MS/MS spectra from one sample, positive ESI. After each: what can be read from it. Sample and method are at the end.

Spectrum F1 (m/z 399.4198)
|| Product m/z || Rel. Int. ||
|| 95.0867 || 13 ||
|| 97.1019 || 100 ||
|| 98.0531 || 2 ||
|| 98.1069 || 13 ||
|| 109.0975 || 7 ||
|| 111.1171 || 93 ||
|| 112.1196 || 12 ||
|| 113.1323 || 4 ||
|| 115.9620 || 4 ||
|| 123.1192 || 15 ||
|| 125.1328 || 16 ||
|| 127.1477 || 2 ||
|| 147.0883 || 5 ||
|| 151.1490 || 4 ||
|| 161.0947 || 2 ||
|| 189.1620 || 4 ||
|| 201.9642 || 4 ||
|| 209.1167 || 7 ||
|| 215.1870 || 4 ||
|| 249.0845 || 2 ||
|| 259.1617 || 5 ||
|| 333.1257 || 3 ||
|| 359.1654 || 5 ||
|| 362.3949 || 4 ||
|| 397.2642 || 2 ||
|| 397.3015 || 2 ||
Candidate ion formulas, none certain: C26H55O2+, score 0.69. The first would be C26H54O2 as [M+H]+. Under C26H55O2+: main product ions: 151.1490 C11H19+, 125.1328 C9H17+, 111.1171 C8H15+, 97.1019 C7H13+, 95.0867 C7H11+. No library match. RT = 547 s

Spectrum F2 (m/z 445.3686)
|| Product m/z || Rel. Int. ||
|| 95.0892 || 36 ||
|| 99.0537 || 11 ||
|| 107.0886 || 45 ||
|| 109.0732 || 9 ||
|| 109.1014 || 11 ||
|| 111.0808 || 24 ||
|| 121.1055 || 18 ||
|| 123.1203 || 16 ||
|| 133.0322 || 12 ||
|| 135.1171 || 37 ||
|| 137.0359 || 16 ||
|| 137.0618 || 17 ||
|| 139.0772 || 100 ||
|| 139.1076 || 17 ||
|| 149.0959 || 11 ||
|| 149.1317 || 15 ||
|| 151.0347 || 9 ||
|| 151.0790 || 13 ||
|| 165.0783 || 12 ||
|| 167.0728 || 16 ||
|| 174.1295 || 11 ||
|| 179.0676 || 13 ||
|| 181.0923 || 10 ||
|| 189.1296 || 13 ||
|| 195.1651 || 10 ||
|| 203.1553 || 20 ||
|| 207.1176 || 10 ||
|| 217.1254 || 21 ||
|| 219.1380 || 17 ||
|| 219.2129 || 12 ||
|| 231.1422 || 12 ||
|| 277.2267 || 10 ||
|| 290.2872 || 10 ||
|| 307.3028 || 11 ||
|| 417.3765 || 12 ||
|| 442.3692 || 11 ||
Precursor loses CO to 417.3765. By mass alone: 135.1171 C10H15+, 109.1014 C8H13+. Formula: undetermined. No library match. RT = 542 s

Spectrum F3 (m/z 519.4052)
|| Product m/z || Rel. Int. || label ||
|| 99.0831 || 8 ||  ||
|| 123.0758 || 3 ||  ||
|| 123.1211 || 6 ||  ||
|| 127.0380 || 25 || C6H7O3+ ||
|| 128.0405 || 5 ||  ||
|| 131.0907 || 2 ||  ||
|| 151.0423 || 5 ||  ||
|| 153.0169 || 100 || C7H5O4+ ||
|| 154.0259 || 8 ||  ||
|| 167.1825 || 5 ||  ||
|| 201.1295 || 3 ||  ||
|| 201.1639 || 4 ||  ||
|| 203.0850 || 3 ||  ||
|| 253.2393 || 3 ||  ||
|| 270.3205 || 3 ||  ||
|| 281.2740 || 4 ||  ||
|| 283.0007 || 4 ||  ||
|| 333.3005 || 3 ||  ||
|| 334.3562 || 7 ||  ||
|| 346.9695 || 5 ||  ||
|| 351.3747 || 4 ||  ||
|| 352.2715 || 4 ||  ||
|| 352.3623 || 3 ||  ||
|| 381.1822 || 2 ||  ||
|| 393.3768 || 5 ||  ||
|| 394.3777 || 3 ||  ||
|| 456.4178 || 2 ||  ||
|| 457.3247 || 3 ||  ||
|| 484.3833 || 10 ||  ||
|| 485.3926 || 4 ||  ||
|| 487.3675 || 3 ||  ||
|| 497.1162 || 2 ||  ||
|| 516.4012 || 5 ||  ||
|| 517.3960 || 2 ||  ||
|| 517.4415 || 7 ||  ||
|| 517.5522 || 3 ||  ||
Ion formula probably C32H55O5+. Estimated probability 0.56. RT = 577 s.
Possible structures for C32H54O5 [M+H]+ (probability): 2,5,7-trihydroxy-2-tricosyl-3H-chromen-4-one, CCCCCCCCCCCCCCCCCCCCCCCC1(O)CC(=O)c2c(O)cc(O)cc2O1, p=15%; none of these, p=85%

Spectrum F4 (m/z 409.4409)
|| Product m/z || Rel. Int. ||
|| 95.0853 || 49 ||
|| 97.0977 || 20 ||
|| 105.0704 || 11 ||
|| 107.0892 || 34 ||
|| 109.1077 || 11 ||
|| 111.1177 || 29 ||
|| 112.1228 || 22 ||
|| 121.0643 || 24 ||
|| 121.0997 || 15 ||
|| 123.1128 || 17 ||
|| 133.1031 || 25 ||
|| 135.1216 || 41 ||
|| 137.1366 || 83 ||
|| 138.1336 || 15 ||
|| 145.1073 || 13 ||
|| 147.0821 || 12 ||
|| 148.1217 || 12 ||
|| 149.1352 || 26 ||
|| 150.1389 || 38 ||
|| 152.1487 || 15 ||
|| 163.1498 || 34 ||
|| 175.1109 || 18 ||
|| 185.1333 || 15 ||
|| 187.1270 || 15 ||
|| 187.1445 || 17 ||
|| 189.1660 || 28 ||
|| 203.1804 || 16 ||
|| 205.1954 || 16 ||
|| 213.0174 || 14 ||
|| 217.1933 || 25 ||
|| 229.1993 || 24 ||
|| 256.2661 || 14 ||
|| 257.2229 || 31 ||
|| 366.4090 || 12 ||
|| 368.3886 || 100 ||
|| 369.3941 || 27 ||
By mass alone: 145.1073 C5H13N4O+, 111.1177 C8H15+, 105.0704 C8H9+, 95.0853 C7H11+. Formula: undetermined. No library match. RT = 567 s

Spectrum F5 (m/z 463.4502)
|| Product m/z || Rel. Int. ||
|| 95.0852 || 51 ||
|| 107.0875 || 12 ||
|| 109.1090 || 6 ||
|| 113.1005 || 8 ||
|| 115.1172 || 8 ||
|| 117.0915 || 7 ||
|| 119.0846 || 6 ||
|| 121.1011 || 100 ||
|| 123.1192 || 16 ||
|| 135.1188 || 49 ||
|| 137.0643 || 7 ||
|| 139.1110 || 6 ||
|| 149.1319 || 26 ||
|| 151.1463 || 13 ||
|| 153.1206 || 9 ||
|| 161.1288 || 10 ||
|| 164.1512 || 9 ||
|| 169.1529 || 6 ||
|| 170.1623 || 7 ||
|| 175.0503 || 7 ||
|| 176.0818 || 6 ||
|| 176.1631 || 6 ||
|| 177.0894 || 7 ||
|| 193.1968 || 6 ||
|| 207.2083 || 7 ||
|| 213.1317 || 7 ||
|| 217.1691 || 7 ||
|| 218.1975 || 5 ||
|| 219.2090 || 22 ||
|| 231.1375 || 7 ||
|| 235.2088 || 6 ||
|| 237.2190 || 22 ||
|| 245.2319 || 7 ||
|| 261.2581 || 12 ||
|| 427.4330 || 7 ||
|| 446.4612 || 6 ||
By mass alone: 121.1011 C9H13+, 95.0852 C7H11+. Formula: undetermined. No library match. RT = 543 s

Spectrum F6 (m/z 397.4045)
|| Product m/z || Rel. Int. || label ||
|| 95.0867 || 74 || C7H11+ ||
|| 97.1016 || 54 || C7H13+ ||
|| 98.0678 || 8 ||  ||
|| 99.0814 || 26 || C6H11O+ ||
|| 109.1020 || 100 || C8H13+ ||
|| 110.1047 || 15 ||  ||
|| 111.1177 || 12 || C8H15+ ||
|| 121.1038 || 7 ||  ||
|| 123.1193 || 27 ||  ||
|| 133.9699 || 3 ||  ||
|| 135.1170 || 16 || C10H15+ ||
|| 138.1350 || 15 ||  ||
|| 160.1206 || 12 ||  ||
|| 161.1153 || 9 ||  ||
|| 162.0587 || 7 ||  ||
|| 177.1250 || 3 ||  ||
|| 189.0926 || 9 ||  ||
|| 192.1901 || 6 ||  ||
|| 205.2053 || 10 ||  ||
|| 215.1809 || 13 ||  ||
|| 255.2092 || 7 ||  ||
|| 257.2725 || 7 ||  ||
|| 281.2808 || 7 ||  ||
|| 301.2899 || 7 ||  ||
|| 376.9464 || 8 ||  ||
|| 395.3041 || 6 ||  ||
|| 395.3322 || 8 ||  ||
Ion formula probably C26H53O2+. Likely class: Fatty Acyls. Estimated probability 0.85. RT = 556 s.
Possible structures for C26H52O2 [M+H]+ (probability): hexacosanoate, CCCCCCCCCCCCCCCCCCCCCCCCCC(=O)O, p=6%; hexacos-9-ene-1,26-diol, OCCCCCCCCC=CCCCCCCCCCCCCCCCCO, p=4%; Ethyl tetracosanoate, CCCCCCCCCCCCCCCCCCCCCCCC(=O)OCC, p=3%; none of these, p=87%

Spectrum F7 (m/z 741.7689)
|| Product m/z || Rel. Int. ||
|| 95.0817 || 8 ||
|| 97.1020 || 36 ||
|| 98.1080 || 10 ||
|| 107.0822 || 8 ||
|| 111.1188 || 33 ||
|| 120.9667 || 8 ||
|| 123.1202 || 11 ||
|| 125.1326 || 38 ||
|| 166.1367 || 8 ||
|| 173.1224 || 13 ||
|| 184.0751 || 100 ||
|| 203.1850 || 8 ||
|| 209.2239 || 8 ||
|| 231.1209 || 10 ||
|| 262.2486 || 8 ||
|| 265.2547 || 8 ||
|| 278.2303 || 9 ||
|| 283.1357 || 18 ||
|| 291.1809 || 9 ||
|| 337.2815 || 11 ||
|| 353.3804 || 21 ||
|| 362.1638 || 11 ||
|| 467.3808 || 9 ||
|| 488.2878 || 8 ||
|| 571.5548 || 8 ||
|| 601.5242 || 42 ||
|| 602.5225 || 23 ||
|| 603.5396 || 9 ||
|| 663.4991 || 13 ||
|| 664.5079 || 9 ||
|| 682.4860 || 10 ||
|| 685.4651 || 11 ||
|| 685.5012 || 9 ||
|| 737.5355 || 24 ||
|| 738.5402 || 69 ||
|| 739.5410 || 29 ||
By mass alone: 125.1326 C9H17+, 97.1020 C7H13+. Formula: undetermined. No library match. RT = 517 s

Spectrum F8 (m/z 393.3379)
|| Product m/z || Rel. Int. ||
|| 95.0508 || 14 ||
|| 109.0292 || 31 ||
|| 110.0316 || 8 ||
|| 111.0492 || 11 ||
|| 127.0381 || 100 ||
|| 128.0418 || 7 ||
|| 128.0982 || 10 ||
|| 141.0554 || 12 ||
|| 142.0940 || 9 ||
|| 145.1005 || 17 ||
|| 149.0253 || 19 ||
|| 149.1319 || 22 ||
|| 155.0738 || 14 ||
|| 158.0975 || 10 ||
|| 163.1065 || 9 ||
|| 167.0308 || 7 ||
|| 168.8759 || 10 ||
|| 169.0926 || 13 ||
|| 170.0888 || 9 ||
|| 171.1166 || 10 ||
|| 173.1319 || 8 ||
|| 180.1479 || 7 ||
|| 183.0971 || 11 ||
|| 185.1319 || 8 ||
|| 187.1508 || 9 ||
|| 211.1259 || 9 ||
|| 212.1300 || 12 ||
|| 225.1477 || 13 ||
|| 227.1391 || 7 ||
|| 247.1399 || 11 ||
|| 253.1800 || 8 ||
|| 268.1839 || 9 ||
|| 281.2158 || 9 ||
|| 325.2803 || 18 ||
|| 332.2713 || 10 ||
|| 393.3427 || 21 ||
By mass alone: 171.1166 C13H15+, 163.1065 C6H15N2O3+, 158.0975 C11H12N+, 109.0292 C6H5O2+. Formula: undetermined. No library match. RT = 531 s

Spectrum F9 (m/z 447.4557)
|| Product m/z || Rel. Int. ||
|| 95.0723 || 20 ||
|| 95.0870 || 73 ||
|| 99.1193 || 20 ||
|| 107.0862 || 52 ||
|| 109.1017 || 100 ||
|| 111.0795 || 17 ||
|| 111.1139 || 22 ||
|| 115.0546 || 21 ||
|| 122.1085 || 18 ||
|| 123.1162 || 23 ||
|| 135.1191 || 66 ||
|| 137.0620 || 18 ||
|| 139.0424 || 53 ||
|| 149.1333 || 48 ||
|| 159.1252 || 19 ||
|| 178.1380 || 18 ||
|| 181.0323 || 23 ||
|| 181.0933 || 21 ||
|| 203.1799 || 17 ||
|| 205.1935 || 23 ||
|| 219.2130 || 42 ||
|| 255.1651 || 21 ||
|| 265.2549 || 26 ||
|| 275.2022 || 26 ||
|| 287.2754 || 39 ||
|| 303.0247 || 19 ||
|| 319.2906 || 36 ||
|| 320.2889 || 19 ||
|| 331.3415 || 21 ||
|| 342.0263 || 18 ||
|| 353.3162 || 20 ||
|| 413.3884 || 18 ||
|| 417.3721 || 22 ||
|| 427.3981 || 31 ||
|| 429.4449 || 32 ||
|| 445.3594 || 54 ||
Precursor loses H2O to 429.4449. By mass alone: 149.1333 C11H17+, 115.0546 C9H7+, 109.1017 C8H13+, 107.0862 C8H11+. Formula: undetermined. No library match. RT = 536 s

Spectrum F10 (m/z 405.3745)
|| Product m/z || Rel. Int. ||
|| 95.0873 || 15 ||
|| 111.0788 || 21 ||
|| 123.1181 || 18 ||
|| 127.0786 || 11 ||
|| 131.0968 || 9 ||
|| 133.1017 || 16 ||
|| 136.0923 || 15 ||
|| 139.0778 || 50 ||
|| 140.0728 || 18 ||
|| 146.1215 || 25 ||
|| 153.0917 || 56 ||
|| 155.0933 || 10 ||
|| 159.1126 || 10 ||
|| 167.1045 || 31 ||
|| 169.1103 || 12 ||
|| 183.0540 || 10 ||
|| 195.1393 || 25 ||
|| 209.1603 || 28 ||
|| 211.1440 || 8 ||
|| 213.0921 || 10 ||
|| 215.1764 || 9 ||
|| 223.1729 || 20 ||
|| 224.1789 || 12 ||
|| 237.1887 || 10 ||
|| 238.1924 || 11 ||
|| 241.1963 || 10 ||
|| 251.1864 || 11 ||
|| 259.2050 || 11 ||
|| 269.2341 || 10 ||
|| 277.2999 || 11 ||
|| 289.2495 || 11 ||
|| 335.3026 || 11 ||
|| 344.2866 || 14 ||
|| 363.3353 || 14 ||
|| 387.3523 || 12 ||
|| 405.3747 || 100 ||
By mass alone: 133.1017 C10H13+, 123.1181 C9H15+. Formula: undetermined. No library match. RT = 562 s

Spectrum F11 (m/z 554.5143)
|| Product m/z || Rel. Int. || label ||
|| 111.1167 || 11 || C8H15+ ||
|| 125.0296 || 9 ||  ||
|| 135.1169 || 19 || C10H15+ ||
|| 141.1332 || 9 ||  ||
|| 150.1082 || 9 ||  ||
|| 151.1497 || 8 ||  ||
|| 161.0982 || 8 ||  ||
|| 167.0401 || 8 ||  ||
|| 190.1711 || 7 ||  ||
|| 203.1913 || 10 ||  ||
|| 207.1797 || 12 ||  ||
|| 208.1951 || 9 ||  ||
|| 211.2078 || 10 ||  ||
|| 213.1274 || 7 ||  ||
|| 218.2163 || 10 ||  ||
|| 252.2704 || 22 || C17H34N+ ||
|| 253.2801 || 7 ||  ||
|| 264.2697 || 100 || C18H34N+ ||
|| 265.2508 || 7 || C18H33O+ ||
|| 265.2775 || 8 ||  ||
|| 269.2033 || 8 ||  ||
|| 281.2638 || 7 ||  ||
|| 282.2771 || 38 || C18H36NO+ ||
|| 283.2814 || 14 ||  ||
|| 289.2215 || 8 ||  ||
|| 299.2039 || 14 ||  ||
|| 300.2911 || 9 || C18H38NO2+ ||
|| 424.3176 || 7 ||  ||
|| 451.2502 || 8 ||  ||
|| 455.2151 || 8 ||  ||
|| 483.3979 || 8 ||  ||
|| 510.4871 || 10 || C32H64NO3+ ||
|| 517.3705 || 11 ||  ||
|| 530.3593 || 8 ||  ||
|| 551.6267 || 9 ||  ||
|| 552.5494 || 11 ||  ||
Tentatively the lipid Cer 34:1;O3 (C34H67NO4, [M+H]+). Estimated probability 0.57. RT = 574 s

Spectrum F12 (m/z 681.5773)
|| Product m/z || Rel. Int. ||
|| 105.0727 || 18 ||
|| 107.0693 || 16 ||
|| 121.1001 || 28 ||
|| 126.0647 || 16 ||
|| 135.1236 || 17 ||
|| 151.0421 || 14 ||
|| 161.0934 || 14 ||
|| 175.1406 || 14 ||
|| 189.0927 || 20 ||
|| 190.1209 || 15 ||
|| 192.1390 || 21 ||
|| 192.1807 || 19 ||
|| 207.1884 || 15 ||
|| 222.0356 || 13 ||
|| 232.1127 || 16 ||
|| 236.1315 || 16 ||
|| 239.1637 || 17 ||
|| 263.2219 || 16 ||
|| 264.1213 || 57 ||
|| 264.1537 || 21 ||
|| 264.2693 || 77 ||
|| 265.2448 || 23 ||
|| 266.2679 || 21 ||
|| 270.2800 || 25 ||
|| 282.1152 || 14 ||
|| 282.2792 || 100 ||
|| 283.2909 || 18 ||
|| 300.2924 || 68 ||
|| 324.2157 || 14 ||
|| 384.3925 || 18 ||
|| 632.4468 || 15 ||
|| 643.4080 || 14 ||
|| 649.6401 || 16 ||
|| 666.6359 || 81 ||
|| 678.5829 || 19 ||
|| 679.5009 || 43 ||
Ion formula probably C40H77N2O6+. RT = 574 s

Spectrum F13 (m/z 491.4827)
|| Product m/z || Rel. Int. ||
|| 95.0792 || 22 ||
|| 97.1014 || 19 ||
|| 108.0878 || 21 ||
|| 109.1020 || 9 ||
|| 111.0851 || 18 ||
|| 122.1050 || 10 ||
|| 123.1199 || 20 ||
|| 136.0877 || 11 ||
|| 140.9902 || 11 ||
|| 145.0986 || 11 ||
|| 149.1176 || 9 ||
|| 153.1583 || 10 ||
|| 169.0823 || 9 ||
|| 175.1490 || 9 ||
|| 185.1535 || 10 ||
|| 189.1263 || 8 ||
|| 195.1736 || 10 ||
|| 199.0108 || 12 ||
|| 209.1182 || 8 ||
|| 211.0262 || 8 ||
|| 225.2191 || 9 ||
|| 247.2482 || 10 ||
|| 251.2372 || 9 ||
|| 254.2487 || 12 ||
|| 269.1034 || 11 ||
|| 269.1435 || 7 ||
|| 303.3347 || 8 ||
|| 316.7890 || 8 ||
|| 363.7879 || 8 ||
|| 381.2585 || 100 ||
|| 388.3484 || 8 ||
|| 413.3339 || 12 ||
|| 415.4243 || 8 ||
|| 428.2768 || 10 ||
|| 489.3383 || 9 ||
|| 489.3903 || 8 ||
By mass alone: 149.1176 C7H17O3+, 109.1020 C8H13+, 97.1014 C7H13+. Formula: undetermined. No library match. RT = 571 s

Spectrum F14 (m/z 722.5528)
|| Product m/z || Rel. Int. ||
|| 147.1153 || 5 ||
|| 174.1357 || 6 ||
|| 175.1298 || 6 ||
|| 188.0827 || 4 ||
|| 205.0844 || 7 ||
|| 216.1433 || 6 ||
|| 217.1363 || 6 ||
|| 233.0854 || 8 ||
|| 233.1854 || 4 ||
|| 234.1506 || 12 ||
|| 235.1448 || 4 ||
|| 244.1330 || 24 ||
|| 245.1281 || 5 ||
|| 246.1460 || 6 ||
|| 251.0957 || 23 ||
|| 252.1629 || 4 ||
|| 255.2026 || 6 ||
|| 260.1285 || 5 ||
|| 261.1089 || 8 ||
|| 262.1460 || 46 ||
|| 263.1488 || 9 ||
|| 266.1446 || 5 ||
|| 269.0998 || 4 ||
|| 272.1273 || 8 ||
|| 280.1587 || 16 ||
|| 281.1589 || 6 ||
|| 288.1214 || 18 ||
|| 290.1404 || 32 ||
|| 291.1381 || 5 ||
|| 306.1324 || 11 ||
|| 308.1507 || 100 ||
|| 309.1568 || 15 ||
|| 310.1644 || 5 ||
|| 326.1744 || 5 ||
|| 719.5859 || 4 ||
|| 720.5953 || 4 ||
Candidate ion formulas, none certain: C37H76N3O10+, score 0.08. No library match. RT = 568 s

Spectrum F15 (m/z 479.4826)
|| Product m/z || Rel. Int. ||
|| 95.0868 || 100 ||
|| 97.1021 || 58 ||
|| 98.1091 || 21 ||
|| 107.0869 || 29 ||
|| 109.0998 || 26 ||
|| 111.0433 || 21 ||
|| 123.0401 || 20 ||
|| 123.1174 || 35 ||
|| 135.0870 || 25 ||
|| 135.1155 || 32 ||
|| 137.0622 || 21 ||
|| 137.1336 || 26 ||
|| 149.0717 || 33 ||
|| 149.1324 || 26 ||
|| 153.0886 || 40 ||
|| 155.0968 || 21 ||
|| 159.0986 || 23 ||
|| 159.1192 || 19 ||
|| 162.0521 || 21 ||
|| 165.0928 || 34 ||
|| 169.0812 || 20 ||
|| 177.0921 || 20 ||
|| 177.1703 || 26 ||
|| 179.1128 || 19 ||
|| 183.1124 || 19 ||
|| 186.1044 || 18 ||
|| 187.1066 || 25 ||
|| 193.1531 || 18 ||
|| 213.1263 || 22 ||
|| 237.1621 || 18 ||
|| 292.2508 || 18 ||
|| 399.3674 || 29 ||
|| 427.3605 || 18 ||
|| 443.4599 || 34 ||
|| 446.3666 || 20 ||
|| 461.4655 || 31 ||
Precursor loses 2 H2O to 443.4599. By mass alone: 149.1324 C11H17+, 137.1336 C10H17+, 123.1174 C9H15+, 97.1021 C7H13+, 95.0868 C7H11+. Formula: undetermined. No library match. RT = 560 s

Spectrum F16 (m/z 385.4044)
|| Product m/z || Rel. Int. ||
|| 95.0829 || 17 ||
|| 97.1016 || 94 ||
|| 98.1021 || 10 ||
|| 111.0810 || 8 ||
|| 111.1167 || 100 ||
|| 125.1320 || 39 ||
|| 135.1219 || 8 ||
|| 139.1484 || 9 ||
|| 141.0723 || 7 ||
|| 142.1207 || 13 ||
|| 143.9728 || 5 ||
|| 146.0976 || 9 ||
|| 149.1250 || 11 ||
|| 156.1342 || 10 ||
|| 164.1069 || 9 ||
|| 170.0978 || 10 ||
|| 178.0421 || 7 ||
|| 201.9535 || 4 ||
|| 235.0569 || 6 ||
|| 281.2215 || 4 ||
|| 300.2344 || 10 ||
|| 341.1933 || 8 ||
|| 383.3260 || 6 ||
By mass alone: 139.1484 C10H19+, 125.1320 C9H17+, 111.1167 C8H15+, 97.1016 C7H13+. Formula: undetermined. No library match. RT = 532 s

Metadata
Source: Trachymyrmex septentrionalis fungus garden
Instrument: maXis
Sample: material: fungus garden; extract: dichloromethane-methanol 2:1; latitude and longitude as deposited: 35.88 N, 78.76 W; method: reverse phase C18, ESI positive, maXis Q-TOF
Project: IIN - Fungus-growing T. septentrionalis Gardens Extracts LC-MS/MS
